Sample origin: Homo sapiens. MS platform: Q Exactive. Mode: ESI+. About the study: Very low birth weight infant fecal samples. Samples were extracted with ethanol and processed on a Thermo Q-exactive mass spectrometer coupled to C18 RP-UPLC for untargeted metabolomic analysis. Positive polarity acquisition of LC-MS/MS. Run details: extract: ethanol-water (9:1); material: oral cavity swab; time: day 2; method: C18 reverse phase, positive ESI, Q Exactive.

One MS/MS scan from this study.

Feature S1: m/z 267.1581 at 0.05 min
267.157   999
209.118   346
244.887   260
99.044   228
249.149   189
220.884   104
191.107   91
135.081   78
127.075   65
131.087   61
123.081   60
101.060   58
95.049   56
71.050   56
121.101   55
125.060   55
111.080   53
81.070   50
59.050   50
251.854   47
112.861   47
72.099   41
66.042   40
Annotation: Likely formula C15H22O4 ([M+H]+, ion C15H23O4+).
Assigned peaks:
  59.050 = C3H7O+
  71.050 = C4H7O+
  81.070 = C6H9+
  95.049 = C6H7O+
  99.044 = C5H7O2+
  101.060 = C5H9O2+
  111.080 = C7H11O+
  125.060 = C7H9O2+
  127.075 = C7H11O2+
  191.107 = C12H15O2+ (C3H8O2 lost)
  209.118 = C12H17O3+ (C3H6O lost)
  249.149 = C15H21O3+ (H2O lost)
  267.157 = precursor
Structure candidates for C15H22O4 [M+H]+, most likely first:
  CC1=COC2OC3(C)CCC4C(C)CCC1C24OO3 (0.21)
  Deoxyartemisinin, CC1CCC2C(C)C(=O)OC3OC4(C)CCC1C32O4 (0.06)
  CC1CC2(O)OOC(C)(C)C2=CC23OC2(C)CCC13 (0.05)
  CC1C(=O)CCC2(C)C(=O)CC3OC(C)(C)OC3C12 (0.03)
  not listed (0.65)
